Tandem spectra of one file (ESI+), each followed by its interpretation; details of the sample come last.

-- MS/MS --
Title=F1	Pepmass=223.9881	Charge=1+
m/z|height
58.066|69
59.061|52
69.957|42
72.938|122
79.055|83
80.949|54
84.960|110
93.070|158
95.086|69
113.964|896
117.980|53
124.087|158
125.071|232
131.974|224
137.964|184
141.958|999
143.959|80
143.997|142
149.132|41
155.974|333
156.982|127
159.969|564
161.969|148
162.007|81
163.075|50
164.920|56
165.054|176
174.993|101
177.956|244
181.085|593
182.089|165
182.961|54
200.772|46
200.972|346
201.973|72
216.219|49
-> Reads as iron adduct ion (FeC7H8N2O3+). Eluted at 234 s.

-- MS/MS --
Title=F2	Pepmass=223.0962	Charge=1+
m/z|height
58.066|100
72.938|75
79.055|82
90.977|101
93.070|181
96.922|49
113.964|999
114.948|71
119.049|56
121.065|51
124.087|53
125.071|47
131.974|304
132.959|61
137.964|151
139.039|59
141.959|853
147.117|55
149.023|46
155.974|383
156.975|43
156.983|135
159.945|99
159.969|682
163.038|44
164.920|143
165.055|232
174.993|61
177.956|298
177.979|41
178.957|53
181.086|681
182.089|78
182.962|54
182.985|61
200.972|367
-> C12H15O4+; most likely C12H14O4 as [M+H]+. No structure assigned. Much of the strong signal is not assigned to this ion. Eluted at 235 s.

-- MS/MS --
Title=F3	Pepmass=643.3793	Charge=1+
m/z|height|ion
76.040|971|C2H6NO2+
85.065|99|C5H9O+
107.086|24|
121.101|38|
135.117|53|C10H15+
141.018|136|C6H5O4+
147.116|39|
149.132|56|C11H17+
158.081|66|C7H12NO3+
159.117|40|
161.132|46|C12H17+
175.148|42|C13H19+
185.133|25|
189.163|26|
199.148|26|
201.163|35|
202.167|24|
211.148|28|
213.163|53|C16H21+
215.179|42|C16H23+
239.179|38|
252.159|24|
321.257|148|C24H33+
322.260|41|
332.223|22|
339.268|277|C24H35O+
340.271|61|
357.279|44|C24H37O2+
402.300|42|C25H40NO3+
414.299|244|C26H40NO3+
415.303|77|
432.310|999|C26H42NO4+
433.314|313|
434.317|28|
450.321|95|C26H44NO5+
451.326|30|
-> [M+NH4]+ of C32H51NO11; a weak lead is Glycochenodeoxycholic acid 3-glucuronide, CC(CCC(=O)NCC(=O)O)C1CCC2C3C(O)CC4CC(OC5OC(C(=O)O)C(O)C(O)C5O)CCC4(C)C3CCC12C or something close to it. Eluted at 235 s.
Candidates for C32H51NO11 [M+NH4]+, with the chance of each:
- Glycochenodeoxycholic acid 3-glucuronide, CC(CCC(=O)NCC(=O)O)C1CCC2C3C(O)CC4CC(OC5OC(C(=O)O)C(O)C(O)C5O)CCC4(C)C3CCC12C (0.33)
- other (0.67)

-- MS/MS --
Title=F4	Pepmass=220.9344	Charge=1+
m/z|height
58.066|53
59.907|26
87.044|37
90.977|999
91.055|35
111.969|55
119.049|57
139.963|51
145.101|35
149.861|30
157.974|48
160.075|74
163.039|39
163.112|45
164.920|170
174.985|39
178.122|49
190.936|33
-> Reads as inorganic or metal-containing ion. Eluted at 232 s.

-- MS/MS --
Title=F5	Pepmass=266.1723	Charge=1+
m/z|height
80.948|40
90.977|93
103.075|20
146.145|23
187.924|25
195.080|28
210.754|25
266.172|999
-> Composition C13H25NNaO3+; not identified further. This ion alone may not settle the call. Eluted at 229 s.

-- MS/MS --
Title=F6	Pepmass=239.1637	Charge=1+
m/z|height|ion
57.034|42|C3H5O+
59.050|985|C3H7O+
60.053|33|
73.077|20|
80.949|32|
89.060|22|
90.977|74|
91.055|26|
95.050|36|
95.086|26|
98.111|25|
100.112|179|
103.970|24|
105.034|991|C7H5O+
106.037|107|
117.091|68|C6H13O2+
121.101|28|
121.956|25|
123.014|25|
123.044|56|C7H7O2+
123.081|27|
125.060|29|
126.128|56|
158.064|26|
160.819|24|
163.075|999|
164.079|187|
167.154|62|
221.154|43|C14H21O2+ (H2O lost)
239.163|75|C14H23O3+ precursor
-> Tentative composition C14H23O3+. This ion alone may not settle the call. Eluted at 231 s.

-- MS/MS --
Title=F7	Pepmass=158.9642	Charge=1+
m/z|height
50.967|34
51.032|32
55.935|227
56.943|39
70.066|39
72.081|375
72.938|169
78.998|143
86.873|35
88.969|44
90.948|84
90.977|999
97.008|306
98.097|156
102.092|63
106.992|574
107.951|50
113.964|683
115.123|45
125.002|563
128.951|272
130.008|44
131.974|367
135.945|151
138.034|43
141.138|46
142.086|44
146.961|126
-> Reads as inorganic or metal-containing ion. This scan alone may not settle the call. Eluted at 234 s.

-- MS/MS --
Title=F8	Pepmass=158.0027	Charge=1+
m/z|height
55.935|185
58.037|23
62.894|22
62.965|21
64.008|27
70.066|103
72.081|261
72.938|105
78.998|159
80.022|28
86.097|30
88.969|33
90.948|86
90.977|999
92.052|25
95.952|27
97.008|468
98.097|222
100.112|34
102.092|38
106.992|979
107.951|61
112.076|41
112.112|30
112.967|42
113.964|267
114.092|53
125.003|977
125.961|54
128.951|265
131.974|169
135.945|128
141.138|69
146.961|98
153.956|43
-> No formula scored well. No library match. Eluted at 231 s.

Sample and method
Sample origin: Homo sapiens
Acquired on: Q Exactive
Material: blood plasma
Study: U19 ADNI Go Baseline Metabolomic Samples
